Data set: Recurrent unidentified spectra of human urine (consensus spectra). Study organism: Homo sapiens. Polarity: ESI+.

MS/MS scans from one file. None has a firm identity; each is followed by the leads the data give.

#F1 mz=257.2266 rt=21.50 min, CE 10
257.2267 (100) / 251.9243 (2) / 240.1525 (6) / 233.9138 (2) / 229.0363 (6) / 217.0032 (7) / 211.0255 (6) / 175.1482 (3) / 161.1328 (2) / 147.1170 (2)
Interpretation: Tentative composition C19H29+. The call may need more than this one scan.

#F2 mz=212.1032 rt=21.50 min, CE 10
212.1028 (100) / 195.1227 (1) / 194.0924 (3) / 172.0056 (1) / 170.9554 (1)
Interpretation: Likely formula C9H13N3O3 ([M+H]+, ion C9H14N3O3+).

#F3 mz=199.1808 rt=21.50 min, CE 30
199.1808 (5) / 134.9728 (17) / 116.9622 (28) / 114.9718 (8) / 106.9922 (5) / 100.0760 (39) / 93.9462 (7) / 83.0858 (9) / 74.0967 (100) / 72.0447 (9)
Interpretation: Likely formula C11H22N2O ([M+H]+, ion C11H23N2O+). This scan alone may not settle the call.
Structure candidates for C11H22N2O [M+H]+, most likely first: 3-cyclohexyl-1,1-diethylurea, CCN(CC)C(=O)NC1CCCCC1: 0.11; not listed: 0.89
Peaks: 72.0447 C3H6NO+ (C8H17N lost); 74.0967 C4H12N+ (C7H11NO lost); 83.0858 C6H11+ (C5H12N2O lost); 100.0760 C5H10NO+ (C6H13N lost); 199.1808 C11H23N2O+ (precursor)

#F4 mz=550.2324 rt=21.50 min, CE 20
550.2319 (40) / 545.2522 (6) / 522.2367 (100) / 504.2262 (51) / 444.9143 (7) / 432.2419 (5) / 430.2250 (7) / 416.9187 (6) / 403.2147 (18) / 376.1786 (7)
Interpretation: Losses from the precursor: CO to 522.2367, CH2O2 to 504.2262. Candidate ion formulas, none certain: C27H37ClN3O7+ (score 0.09, explains 64%). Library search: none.

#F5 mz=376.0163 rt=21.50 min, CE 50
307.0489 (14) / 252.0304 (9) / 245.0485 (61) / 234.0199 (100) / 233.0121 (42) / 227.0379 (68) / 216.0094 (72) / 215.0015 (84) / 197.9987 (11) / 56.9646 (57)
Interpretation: Candidate ion formulas, none certain: C16H11ClN3O4S+ (score 0.11, explains 80%). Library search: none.

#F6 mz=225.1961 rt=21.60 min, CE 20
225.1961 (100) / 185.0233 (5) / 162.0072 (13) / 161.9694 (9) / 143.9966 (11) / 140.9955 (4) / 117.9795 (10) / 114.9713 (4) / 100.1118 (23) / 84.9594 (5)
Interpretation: [M+H]+ of C13H24N2O, probably Dicyclohexylurea, O=C(NC1CCCCC1)NC1CCCCC1.

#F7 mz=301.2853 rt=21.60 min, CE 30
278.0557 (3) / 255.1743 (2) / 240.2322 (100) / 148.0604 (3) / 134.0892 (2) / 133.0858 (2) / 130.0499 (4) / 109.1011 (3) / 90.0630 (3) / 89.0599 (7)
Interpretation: Likely lauramidopropyl dimethylamine oxide, CCCCCCCCCCCC(=O)NCCC[N+](C)(C)[O-] or a close isomer (C17H36N2O2, [M+H]+). Likely class: Fatty Acyls.
Structure candidates for C17H36N2O2 [M+H]+, most likely first: lauramidopropyl dimethylamine oxide, CCCCCCCCCCCC(=O)NCCC[N+](C)(C)[O-]: 0.72; not listed: 0.28
Peaks: 240.2322 C15H30NO+ (C2H7NO lost)

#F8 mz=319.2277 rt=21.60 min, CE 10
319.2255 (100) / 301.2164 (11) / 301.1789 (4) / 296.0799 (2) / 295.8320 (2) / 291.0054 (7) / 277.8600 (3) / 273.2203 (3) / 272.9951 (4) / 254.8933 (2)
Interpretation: Tentative composition C20H31O3+. This scan alone may not settle the call.

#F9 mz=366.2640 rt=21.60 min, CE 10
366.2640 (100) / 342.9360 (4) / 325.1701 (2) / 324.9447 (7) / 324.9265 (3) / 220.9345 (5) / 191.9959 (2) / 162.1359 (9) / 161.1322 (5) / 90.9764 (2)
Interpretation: The ion is C21H36NO4+. This scan alone may not settle the call.

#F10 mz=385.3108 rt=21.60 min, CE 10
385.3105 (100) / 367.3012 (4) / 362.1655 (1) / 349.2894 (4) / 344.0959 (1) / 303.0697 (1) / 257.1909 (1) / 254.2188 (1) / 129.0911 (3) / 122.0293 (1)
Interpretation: Tentative composition C26H41O2+.

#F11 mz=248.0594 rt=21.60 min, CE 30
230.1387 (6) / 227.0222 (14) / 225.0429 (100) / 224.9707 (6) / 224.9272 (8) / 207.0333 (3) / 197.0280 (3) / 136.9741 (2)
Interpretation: Reads as siloxane background ion.

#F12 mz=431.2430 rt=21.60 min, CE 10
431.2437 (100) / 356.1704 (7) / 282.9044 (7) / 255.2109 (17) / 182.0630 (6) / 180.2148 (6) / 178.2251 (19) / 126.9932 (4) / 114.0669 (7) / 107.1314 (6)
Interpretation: Tentative composition C25H35O6+. This scan alone may not settle the call.

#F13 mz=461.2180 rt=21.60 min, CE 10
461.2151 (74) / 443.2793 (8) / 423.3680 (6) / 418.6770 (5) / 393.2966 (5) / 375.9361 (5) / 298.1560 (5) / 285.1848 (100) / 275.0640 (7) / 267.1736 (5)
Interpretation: Tentative composition C25H33O8+.
Peaks: 285.1848 C19H25O2+ (C6H8O6 lost); 461.2151 C25H33O8+ (precursor)

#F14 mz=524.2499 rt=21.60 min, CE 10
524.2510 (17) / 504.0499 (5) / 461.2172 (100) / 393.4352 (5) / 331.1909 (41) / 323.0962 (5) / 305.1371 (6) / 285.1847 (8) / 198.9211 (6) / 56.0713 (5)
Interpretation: Candidate ion formulas, none certain: C26H38NO10+ (score 0.15, explains 34%). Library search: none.

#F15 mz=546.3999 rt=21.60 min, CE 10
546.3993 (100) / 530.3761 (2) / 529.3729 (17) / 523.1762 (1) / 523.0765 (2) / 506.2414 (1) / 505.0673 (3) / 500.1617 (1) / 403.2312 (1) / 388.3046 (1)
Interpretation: Tentative composition C29H56NO8+. The call may need more than this one scan.
Structure candidates for C29H52O8 [M+NH4]+, most likely first: CCCCCCC(C)(C)c1ccc(OCCOCCOCCOCCOCCOCCOCCO)cc1: 0.13; CCCCCCCCCc1ccc(OCCOCCOCCOCCOCCOCCOCCO)cc1: 0.08; not listed: 0.79
Peaks: 529.3729 C29H53O8+ (NH3 lost); 546.3993 C29H56NO8+ (precursor)

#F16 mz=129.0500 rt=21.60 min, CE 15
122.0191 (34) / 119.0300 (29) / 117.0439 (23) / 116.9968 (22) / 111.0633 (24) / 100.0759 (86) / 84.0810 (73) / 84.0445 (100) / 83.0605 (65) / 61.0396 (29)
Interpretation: Fragments with one fitting formula: 83.0605 C4H7N2+. Formula: undetermined. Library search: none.

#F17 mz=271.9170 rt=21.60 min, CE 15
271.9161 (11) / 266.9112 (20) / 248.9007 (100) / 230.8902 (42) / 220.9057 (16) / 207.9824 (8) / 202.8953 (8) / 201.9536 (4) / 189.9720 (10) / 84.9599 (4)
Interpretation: Reads as inorganic or metal-containing ion.

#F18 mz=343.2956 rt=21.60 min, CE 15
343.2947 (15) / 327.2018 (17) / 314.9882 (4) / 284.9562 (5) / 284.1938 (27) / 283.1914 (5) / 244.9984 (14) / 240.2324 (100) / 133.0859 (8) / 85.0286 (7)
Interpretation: Tentative composition C19H39N2O3+. Likely class: Carboxylic acids and derivatives.
Peaks: 85.0286 C4H5O2+; 240.2324 C15H30NO+ (C4H9NO2 lost); 343.2947 C19H39N2O3+ (precursor)

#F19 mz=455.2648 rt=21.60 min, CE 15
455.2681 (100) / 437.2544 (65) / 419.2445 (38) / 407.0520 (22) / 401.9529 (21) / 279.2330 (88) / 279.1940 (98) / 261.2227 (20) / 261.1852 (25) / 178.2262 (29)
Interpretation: Losses from the precursor: H2O to 437.2544, 2 H2O to 419.2445, C6H8O6 to 279.2330. Formula: undetermined. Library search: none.

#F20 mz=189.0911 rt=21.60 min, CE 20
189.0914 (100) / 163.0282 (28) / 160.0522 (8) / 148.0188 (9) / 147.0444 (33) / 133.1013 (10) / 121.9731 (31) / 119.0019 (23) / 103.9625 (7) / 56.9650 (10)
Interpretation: Tentative composition C12H13O2+.

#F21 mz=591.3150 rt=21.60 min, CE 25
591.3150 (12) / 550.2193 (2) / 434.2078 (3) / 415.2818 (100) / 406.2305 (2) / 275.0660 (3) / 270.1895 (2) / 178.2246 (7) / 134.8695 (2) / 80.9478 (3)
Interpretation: Likely formula C30H48O10 ([M+Na]+, ion C30H48NaO10+). This scan alone may not settle the call.
Structure candidates for C30H48O10 [M+Na]+, most likely first: chenodeoxycholoyl-24-O-(beta-glucuronate), CC(CCC(=O)OC1OC(C(=O)O)C(O)C(O)C1O)C1CCC2C3C(O)CC4CC(O)CCC4(C)C3CCC12C: 0.13; hyodeoxycholate 6-O-(beta-glucuronate), CC(CCC(=O)O)C1CCC2C3CC(OC4OC(C(=O)O)C(O)C(O)C4O)C4CC(O)CCC4(C)C3CCC12C: 0.12; deoxycholoyl-24-O-(beta-glucuronate), CC(CCC(=O)OC1OC(C(=O)O)C(O)C(O)C1O)C1CCC2C3CCC4CC(O)CCC4(C)C3CC(O)C12C: 0.05; deoxycholic acid 3-glucuronide, CC(CCC(=O)O)C1CCC2C3CCC4CC(OC5OC(C(=O)O)C(O)C(O)C5O)CCC4(C)C3CC(O)C12C: 0.04; not listed: 0.66
Peaks: 415.2818 C24H40NaO4+ (C6H8O6 lost); 591.3150 C30H48NaO10+ (precursor)

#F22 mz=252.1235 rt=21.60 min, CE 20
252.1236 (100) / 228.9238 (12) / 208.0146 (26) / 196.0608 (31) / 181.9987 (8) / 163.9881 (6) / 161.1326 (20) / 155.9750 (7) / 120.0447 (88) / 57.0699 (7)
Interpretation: Likely formula C13H17NO4 ([M+H]+, ion C13H18NO4+). Likely class: Benzene and substituted derivatives.
Peaks: 57.0699 C4H9+ (C9H9NO4 lost); 120.0447 C7H6NO+ (C6H12O3 lost); 161.1326 C12H17+ (CHNO4 lost); 196.0608 C9H10NO4+ (C4H8 lost); 252.1236 C13H18NO4+ (precursor)

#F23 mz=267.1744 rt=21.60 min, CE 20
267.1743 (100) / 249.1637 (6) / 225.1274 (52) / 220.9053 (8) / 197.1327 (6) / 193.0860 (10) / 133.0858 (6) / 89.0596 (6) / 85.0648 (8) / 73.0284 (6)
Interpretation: Tentative composition C19H23O+.
Peaks: 85.0648 C5H9O+ (C14H14 lost); 197.1327 C15H17+ (C4H6O lost); 225.1274 C16H17O+ (C3H6 lost); 249.1637 C19H21+ (H2O lost); 267.1743 C19H23O+ (precursor)

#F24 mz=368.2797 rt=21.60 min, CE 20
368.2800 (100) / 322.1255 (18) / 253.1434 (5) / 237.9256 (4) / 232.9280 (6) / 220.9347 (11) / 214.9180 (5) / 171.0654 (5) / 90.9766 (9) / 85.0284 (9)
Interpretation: The ion is C21H38NO4+. This scan alone may not settle the call.

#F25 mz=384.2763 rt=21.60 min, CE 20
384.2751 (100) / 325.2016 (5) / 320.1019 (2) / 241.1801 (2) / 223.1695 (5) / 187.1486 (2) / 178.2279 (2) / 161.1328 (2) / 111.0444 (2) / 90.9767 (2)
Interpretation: Tentative composition C21H38NO5+. This ion alone may not settle the call.

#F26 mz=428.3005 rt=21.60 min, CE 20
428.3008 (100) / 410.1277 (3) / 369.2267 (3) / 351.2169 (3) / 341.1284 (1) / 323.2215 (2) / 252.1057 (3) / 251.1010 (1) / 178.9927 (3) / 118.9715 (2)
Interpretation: Losses from the precursor: C3H9N to 369.2267. Formula: undetermined. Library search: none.

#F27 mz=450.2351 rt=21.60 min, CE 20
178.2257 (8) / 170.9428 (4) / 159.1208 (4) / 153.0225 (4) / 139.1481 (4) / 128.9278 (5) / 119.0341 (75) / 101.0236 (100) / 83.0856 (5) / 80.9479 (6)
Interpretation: Tentative composition C20H36NO10+. This scan alone may not settle the call.
Peaks: 83.0856 C6H11+; 101.0236 C4H5O3+; 119.0341 C4H7O4+; 139.1481 C10H19+

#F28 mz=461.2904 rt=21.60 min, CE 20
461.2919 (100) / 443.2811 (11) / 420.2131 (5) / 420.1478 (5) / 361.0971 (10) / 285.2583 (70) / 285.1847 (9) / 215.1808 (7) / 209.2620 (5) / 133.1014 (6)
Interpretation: Tentative composition C27H41O6+.
Peaks: 133.1014 C10H13+; 285.1847 C19H25O2+ (C8H16O4 lost); 285.2583 C21H33+ (C6H8O6 lost); 443.2811 C27H39O5+ (H2O lost); 461.2919 C27H41O6+ (precursor)

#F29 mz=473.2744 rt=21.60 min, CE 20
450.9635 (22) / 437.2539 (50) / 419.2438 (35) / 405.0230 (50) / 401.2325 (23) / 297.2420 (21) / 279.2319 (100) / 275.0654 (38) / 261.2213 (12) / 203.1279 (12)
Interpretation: Tentative composition C24H41O9+. This ion alone may not settle the call.
Peaks: 203.1279 C10H19O4+; 261.2213 C18H29O+; 279.2319 C18H31O2+ (C6H10O7 lost); 297.2420 C18H33O3+ (C6H8O6 lost); 401.2325 C24H33O5+ (H8O4 lost); 419.2438 C24H35O6+ (3 H2O lost); 437.2539 C24H37O7+ (2 H2O lost)

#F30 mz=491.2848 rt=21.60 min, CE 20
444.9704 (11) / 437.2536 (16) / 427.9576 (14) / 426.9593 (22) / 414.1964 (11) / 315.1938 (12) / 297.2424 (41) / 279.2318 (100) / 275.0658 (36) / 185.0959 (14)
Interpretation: The ion is C24H43O10+. This scan alone may not settle the call.
Structure candidates for C24H42O10 [M+H]+, most likely first: 12-O-Glucuronoside-13-hydroxyoctadec-9Z-enoate, CCCCCC(OC1OC(C(=O)O)C(O)C(O)C1O)C(O)CC=CCCCCCCCC(=O)O: 0.14; 9-Hydroxy-10-O-glucuronoside-12Z-octadecenoate, CCCCCC=CCC(OC1OC(C(=O)O)C(O)C(O)C1O)C(O)CCCCCCCC(=O)O: 0.14; 12-Hydroxy-13-O-glucuronoside-octadec-9Z-enoate, CCCCCC(O)C(CC=CCCCCCCCC(=O)O)OC1OC(C(=O)O)C(O)C(O)C1O: 0.07; 10-Hydroxy-octadec-12Z-enoate-9-glucuronide, CCCCCC=CCC(O)C(CCCCCCCC(=O)O)OC1OC(C(=O)O)C(O)C(O)C1O: 0.05; not listed: 0.60
Peaks: 185.0959 C13H13O+; 279.2318 C18H31O2+; 297.2424 C18H33O3+ (C6H10O7 lost); 437.2536 C24H37O7+ (3 H2O lost)

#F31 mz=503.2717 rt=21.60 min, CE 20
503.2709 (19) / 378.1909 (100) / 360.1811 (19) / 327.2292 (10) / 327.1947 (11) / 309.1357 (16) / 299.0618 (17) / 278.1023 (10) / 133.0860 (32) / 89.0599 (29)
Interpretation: Fragments with one fitting formula: 133.0860 C6H13O3+, 89.0599 C4H9O2+. Often a marker: 133.0860 (polyethylene glycol unit), 89.0599 (polyethylene glycol unit); isomers are possible. Candidate ion formulas, none certain: C22H39N4O9+ (score 0.11, explains 64%). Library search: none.

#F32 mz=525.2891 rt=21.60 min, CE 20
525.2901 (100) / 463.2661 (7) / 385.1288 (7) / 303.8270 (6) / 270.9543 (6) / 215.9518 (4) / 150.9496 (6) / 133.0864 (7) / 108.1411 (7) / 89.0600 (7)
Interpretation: [M+Na]+ of C22H46O12, probably undecaethylene glycol, OCCOCCOCCOCCOCCOCCOCCOCCOCCOCCOCCO.

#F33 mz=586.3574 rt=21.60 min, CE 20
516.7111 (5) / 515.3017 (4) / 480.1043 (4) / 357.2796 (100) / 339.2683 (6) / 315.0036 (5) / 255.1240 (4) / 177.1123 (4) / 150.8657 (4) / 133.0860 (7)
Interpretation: Tentatively CC(CCC(=O)O)C1CCC2C3C(O)CC4CC(OC5OC(C(=O)O)C(O)C(O)C5O)CCC4(C)C3CCC12C or a related isomer (C30H48O10, [M+NH4]+). This scan alone may not settle the call.
Structure candidates for C30H48O10 [M+NH4]+, most likely first: CC(CCC(=O)O)C1CCC2C3C(O)CC4CC(OC5OC(C(=O)O)C(O)C(O)C5O)CCC4(C)C3CCC12C: 0.10; chenodeoxycholoyl-24-O-(beta-glucuronate), CC(CCC(=O)OC1OC(C(=O)O)C(O)C(O)C1O)C1CCC2C3C(O)CC4CC(O)CCC4(C)C3CCC12C: 0.09; deoxycholic acid 3-glucuronide, CC(CCC(=O)O)C1CCC2C3CCC4CC(OC5OC(C(=O)O)C(O)C(O)C5O)CCC4(C)C3CC(O)C12C: 0.04; hyodeoxycholate 6-O-(beta-glucuronate), CC(CCC(=O)O)C1CCC2C3CC(OC4OC(C(=O)O)C(O)C(O)C4O)C4CC(O)CCC4(C)C3CCC12C: 0.03; not listed: 0.74
Peaks: 133.0860 C6H13O3+; 177.1123 C8H17O4+; 255.1240 C13H19O5+; 357.2796 C24H37O2+; 515.3017 C30H43O7+ (H9NO3 lost)

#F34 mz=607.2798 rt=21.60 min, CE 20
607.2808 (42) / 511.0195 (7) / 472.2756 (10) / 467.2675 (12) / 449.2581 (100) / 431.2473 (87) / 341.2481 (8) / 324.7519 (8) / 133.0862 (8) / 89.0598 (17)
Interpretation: Losses from the precursor: C6H8O6 to 431.2473. Fragments with one fitting formula: 133.0862 C6H13O3+, 89.0598 C4H9O2+. Often a marker: 89.0598 (polyethylene glycol unit); isomers are possible. Formula: undetermined. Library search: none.
